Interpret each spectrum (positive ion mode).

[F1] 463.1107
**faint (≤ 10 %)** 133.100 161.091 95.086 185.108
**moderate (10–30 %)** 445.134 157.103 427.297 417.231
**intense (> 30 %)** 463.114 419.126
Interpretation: By mass alone: 161.091 C6H13N2O3+, 157.103 C12H13+. Retention time: 5.1 min.

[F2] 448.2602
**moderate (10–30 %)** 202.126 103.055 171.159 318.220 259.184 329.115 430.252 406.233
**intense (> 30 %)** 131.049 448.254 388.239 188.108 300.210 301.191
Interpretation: Precursor loses H2O to 430.252, C2H4O2 to 388.239. Formula candidates: C27H34N3O3+ (score 0.57, explains 70%). Top candidate: [M+H]+ of C27H33N3O3. If C27H34N3O3+: peaks explained: 430.252 C27H32N3O2+, 388.239 C25H30N3O+, 301.191 C18H25N2O2+, 300.210 C18H26N3O+, 259.184 C16H23N2O+, 188.108 C12H14NO+, 131.049 C9H7O+, 103.055 C8H7+. Retention time: 5.1 min.

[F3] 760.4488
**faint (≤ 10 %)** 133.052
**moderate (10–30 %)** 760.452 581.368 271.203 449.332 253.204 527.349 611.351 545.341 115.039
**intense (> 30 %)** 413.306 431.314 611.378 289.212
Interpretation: Tentative composition C38H66NO14+. Retention time: 5.2 min.
Assigned peaks: 115.039 C5H7O3+ | 413.306 C27H41O3+ | 431.314 C27H43O4+ | 581.368 C32H53O9+ (C6H13NO5 lost) | 611.378 C33H55O10+ (C5H11NO4 lost) | 760.452 precursor

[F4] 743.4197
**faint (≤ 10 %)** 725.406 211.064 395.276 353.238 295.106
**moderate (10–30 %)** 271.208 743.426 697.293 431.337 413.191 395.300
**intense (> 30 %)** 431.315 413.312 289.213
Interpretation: Tentative composition C38H63O14+. Another ion of the same compound would help confirm this. Retention time: 5.2 min.

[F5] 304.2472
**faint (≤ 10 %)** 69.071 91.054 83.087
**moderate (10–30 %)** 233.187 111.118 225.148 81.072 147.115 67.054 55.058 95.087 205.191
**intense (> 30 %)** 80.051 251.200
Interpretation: By mass alone: 111.118 C8H15+, 95.087 C7H11+, 83.087 C6H11+, 80.051 C5H6N+, 69.071 C5H9+. Formula candidates: C16H34NO4+ (score 0.23, explains 62%). Retention time: 5.2 min.

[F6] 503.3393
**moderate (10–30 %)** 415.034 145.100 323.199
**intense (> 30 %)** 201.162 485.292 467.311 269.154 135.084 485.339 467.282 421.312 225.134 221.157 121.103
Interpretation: By mass alone: 121.103 C9H13+. Retention time: 5.2 min.

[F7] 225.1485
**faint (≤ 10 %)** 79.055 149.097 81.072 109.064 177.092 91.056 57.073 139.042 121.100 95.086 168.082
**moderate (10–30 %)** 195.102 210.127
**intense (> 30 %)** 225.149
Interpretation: Ion C13H21O3+, likely [M+H]+ of C13H20O3; structure open. Likely class: Pyrans. A better scan would help confirm this. Retention time: 5.3 min.
Assigned peaks: 79.055 C6H7+ (C7H14O3 lost) | 91.056 C7H7+ (C6H14O3 lost) | 95.086 C7H11+ (C6H10O3 lost) | 109.064 C7H9O+ (C6H12O2 lost) | 149.097 C10H13O+ (C3H8O2 lost) | 177.092 C11H13O2+ (C2H8O lost) | 195.102 C11H15O3+ (C2H6 lost) | 225.149 precursor

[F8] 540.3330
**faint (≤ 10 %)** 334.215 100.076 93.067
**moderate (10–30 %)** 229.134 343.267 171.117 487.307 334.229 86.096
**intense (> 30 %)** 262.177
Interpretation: By mass alone: 86.096 C5H12N+. Formula candidates: C25H51NO9P+ (score 0.10, explains 96%). Retention time: 5.3 min.

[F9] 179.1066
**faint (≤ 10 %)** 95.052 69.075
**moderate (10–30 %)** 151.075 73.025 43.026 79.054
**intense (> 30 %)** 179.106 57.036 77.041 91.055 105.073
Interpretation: Tentative composition C11H15O2+. The call may need more than this one scan. Much of the strong signal is not assigned to this ion. Retention time: 5.3 min.

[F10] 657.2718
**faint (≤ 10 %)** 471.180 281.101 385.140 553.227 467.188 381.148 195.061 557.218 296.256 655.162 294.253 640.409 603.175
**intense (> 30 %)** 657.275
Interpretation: Ion C29H46NaO15+, likely [M+Na]+ of C29H46O15; structure open. Likely class: Carboxylic acids and derivatives. A better scan would help confirm this. Retention time: 5.3 min.
Assigned peaks: 195.061 C8H12NaO4+ | 557.218 C24H38NaO13+ (C5H8O2 lost) | 657.275 precursor
Ranked candidates for C29H46O15 [M+Na]+: COC(=O)CC(C)OC(=O)CC(C)OC(=O)CC(C)OC(=O)CC(C)OC(=O)CC(C)OC(=O)CC(C)OC(=O)CC(C)O (in silico): 0.17 | not listed: 0.83

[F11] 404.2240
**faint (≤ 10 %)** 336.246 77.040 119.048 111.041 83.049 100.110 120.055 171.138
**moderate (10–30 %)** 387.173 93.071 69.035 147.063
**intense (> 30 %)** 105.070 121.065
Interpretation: By mass alone: 105.070 C8H9+, 93.071 C7H9+, 69.035 C4H5O+. Retention time: 5.4 min.

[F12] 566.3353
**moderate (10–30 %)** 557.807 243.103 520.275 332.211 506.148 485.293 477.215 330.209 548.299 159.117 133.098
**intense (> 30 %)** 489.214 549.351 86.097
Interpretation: By mass alone: 159.117 C12H15+, 86.097 C5H12N+. Retention time: 5.4 min.

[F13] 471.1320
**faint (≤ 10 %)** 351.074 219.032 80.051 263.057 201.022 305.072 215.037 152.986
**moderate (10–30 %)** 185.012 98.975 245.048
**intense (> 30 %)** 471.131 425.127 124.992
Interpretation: Precursor loses CH2O2 to 425.127. By mass alone: 80.051 C5H6N+. Retention time: 5.4 min.

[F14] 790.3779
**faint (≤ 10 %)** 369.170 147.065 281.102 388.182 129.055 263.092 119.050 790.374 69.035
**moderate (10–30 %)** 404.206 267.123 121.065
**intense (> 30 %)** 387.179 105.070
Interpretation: Ion C44H56NO12+, likely [2M+NH4]+ of C22H26O6; structure open. Another ion of the same compound would help confirm this. Retention time: 5.4 min.
Assigned peaks: 105.070 C8H9+ | 121.065 C8H9O+ | 147.065 C6H11O4+ | 267.123 C14H19O5+ | 281.102 C14H17O6+ | 369.170 C22H25O5+ | 387.179 C22H27O6+ | 404.206 C22H30NO6+ | 790.374 precursor

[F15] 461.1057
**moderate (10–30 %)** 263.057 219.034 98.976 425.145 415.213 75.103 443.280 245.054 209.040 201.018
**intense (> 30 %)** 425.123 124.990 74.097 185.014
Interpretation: By mass alone: 74.097 C4H12N+. Retention time: 5.5 min.

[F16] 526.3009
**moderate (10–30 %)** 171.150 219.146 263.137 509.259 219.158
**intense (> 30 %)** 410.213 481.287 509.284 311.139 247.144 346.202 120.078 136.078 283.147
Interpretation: Tentative composition C28H40N5O5+. Retention time: 5.5 min.
Assigned peaks: 120.078 C3H10N3O2+ | 136.078 C8H10NO+ | 171.150 C9H19N2O+ | 219.146 C8H19N4O3+ | 247.144 C14H19N2O2+ | 311.139 C18H19N2O3+ | 481.287 C27H37N4O4+ (CH3NO lost)

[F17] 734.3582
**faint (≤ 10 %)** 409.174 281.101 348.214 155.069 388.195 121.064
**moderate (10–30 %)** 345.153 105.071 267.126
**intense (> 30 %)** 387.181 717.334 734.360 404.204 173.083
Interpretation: Precursor loses NH3 to 717.334. By mass alone: 105.071 C8H9+. Retention time: 5.5 min.

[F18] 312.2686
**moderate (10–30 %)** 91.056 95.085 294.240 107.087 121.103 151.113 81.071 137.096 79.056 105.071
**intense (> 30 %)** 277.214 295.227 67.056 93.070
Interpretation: By mass alone: 151.113 C10H15O+, 107.087 C8H11+, 93.070 C7H9+, 81.071 C6H9+, 67.056 C5H7+. Retention time: 5.5 min.

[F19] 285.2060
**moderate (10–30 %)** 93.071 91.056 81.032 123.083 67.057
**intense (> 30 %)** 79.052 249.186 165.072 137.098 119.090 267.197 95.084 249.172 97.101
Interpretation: Ion C16H29O4+, likely [M+H]+ of C16H28O4; structure open. Much of the strong signal is not assigned to this ion. Retention time: 5.7 min.

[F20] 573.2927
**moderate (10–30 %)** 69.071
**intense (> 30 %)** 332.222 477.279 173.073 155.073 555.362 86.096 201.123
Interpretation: By mass alone: 86.096 C5H12N+, 69.071 C5H9+. Retention time: 5.7 min.

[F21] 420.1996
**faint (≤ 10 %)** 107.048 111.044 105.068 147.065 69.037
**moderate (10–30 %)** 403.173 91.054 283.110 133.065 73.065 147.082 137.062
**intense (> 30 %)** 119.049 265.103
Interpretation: Tentative composition C22H30NO7+. Retention time: 5.7 min.
Assigned peaks: 73.065 C4H9O+ | 91.054 C7H7+ | 107.048 C7H7O+ | 111.044 C6H7O2+ | 119.049 C8H7O+ | 133.065 C9H9O+ | 147.065 C6H11O4+ | 147.082 C10H11O+ | 403.173 C22H27O7+ (NH3 lost)

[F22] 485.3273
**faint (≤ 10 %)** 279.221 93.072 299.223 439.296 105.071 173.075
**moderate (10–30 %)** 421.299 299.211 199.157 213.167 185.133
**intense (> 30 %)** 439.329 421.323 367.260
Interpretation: The ion is C30H45O5+. A better scan would help confirm this. Retention time: 5.7 min.

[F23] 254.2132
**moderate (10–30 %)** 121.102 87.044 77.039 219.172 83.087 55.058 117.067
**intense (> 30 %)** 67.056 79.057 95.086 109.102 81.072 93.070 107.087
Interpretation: The ion is C15H28NO2+. A better scan would help confirm this. Much of the strong signal is not assigned to this ion. Retention time: 5.7 min.

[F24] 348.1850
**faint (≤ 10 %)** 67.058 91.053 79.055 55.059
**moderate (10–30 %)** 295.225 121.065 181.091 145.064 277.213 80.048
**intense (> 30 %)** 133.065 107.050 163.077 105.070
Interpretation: Ion C19H26NO5+, likely [M+NH4]+ of C19H22O5; structure open. Retention time: 5.8 min.
Assigned peaks: 79.055 C6H7+ | 91.053 C7H7+ | 105.070 C8H9+ | 107.050 C7H7O+ | 121.065 C8H9O+ | 133.065 C9H9O+ | 145.064 C10H9O+ | 163.077 C10H11O2+ (C9H15NO3 lost)
Ranked candidates for C19H22O5 [M+NH4]+: OCC(O)COc1ccc(Cc2ccc(OCC3CO3)cc2)cc1: 0.18 | OCC(O)COc1ccccc1Cc1ccccc1OCC1CO1: 0.06 | OCC(O)COc1ccccc1Cc1ccc(OCC2CO2)cc1: 0.05 | not listed: 0.71

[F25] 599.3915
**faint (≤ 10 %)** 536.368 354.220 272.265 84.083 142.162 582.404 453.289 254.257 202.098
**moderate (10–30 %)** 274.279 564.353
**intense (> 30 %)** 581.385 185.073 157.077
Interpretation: Precursor loses H2O to 581.385, H2O + NH3 to 564.353. Retention time: 5.8 min.

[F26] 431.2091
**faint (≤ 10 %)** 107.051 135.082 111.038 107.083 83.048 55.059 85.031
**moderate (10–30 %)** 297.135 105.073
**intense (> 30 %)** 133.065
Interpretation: Ion C24H31O7+, likely [M+H]+ of C24H30O7; structure open. Likely class: Benzene and substituted derivatives. Retention time: 5.9 min.
Assigned peaks: 107.051 C7H7O+ | 133.065 C9H9O+ | 297.135 C15H21O6+ (C9H10O lost)

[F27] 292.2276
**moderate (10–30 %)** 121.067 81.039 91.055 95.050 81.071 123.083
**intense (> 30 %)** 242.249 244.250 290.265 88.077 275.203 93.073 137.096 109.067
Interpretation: Tentative composition C18H30NO2+. Retention time: 5.9 min.

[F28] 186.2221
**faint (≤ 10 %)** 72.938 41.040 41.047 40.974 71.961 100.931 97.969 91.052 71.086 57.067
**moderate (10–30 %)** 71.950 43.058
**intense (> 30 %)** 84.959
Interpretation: Tentative composition C12H28N+. Much of the strong signal is not assigned to this ion. Retention time: 6.0 min.

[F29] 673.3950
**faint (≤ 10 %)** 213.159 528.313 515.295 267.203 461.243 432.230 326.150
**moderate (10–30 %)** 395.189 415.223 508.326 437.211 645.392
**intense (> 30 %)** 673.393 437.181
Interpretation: Tentative composition C34H53N6O8+. A better scan would help confirm this. Retention time: 6.0 min.
Assigned peaks: 267.203 C10H27N4O4+ | 437.181 C18H25N6O7+ | 437.211 C25H29N2O5+ | 461.243 C23H33N4O6+ | 673.393 precursor

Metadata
Source given for the study: unidentified soil organisms
MS platform: TripleTOF 5600
Sample: method: positive mode, TripleTOF 5600; material: soil
Data set: Nitrogen deposition soil samples
